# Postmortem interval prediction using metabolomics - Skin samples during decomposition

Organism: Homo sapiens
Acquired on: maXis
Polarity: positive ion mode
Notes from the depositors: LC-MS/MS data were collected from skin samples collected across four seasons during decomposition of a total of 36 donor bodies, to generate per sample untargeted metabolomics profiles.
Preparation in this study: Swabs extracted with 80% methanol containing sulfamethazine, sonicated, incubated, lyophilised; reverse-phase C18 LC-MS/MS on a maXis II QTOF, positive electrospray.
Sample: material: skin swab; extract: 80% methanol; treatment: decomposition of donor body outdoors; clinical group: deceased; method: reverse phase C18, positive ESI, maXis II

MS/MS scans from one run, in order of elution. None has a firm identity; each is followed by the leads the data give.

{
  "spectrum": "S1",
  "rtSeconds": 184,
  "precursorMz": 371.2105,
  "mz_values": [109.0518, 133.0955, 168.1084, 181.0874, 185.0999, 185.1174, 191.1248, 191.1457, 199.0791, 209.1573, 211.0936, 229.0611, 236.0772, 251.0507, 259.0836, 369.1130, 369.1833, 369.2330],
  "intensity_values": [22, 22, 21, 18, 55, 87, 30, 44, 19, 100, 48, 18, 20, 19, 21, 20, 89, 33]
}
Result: Neutral losses: C6H10O5 to 209.1573, C6H12O6 to 191.1457. Small ions: 133.0955 C5H13N2O2+.

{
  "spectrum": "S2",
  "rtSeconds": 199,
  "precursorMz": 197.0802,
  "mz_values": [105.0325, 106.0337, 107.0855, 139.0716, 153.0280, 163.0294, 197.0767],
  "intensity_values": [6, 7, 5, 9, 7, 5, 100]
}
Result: Likely formula C8H14O4 ([M+Na]+, ion C8H14NaO4+). This ion alone may not settle the call.
Assigned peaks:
  197.0767 = C8H14NaO4+ (precursor)
  139.0716 = C6H12NaO2+ (C2H2O2 lost)

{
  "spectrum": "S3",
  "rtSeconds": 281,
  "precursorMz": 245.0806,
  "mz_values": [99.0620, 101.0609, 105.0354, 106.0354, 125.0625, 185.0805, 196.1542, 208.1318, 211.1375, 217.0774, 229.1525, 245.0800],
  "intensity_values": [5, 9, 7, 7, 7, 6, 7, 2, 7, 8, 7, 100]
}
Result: The ion is C12H14NaO4+. This ion alone may not settle the call.

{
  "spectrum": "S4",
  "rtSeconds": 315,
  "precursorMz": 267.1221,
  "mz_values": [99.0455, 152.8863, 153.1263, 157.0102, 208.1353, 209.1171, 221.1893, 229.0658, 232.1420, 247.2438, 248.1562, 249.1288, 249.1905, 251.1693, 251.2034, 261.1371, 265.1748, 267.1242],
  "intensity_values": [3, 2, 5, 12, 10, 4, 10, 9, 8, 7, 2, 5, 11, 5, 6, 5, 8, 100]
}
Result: Best ion formula, uncertain: C14H19O5+. The call may need more than this one scan.

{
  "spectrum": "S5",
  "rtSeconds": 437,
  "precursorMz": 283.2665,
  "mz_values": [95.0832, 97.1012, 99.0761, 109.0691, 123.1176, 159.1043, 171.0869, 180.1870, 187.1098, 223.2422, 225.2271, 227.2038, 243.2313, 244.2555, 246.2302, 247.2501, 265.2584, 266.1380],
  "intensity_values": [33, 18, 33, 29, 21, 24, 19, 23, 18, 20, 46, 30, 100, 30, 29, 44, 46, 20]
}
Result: Neutral losses: H2O to 265.2584, C4H8 to 227.2038. Small ions: 123.1176 C9H15+.

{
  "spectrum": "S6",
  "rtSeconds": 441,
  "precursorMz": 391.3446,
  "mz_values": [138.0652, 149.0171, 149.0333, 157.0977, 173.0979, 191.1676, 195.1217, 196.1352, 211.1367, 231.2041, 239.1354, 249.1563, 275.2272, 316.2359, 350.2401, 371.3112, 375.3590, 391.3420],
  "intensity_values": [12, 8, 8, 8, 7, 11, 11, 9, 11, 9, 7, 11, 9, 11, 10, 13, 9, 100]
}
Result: Best ion formula, uncertain: C22H47O5+. A better scan would help confirm this.

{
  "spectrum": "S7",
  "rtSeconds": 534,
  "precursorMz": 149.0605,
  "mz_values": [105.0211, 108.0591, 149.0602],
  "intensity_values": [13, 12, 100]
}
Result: Best ion formula, uncertain: C9H9O2+. Possibly formed in the source.
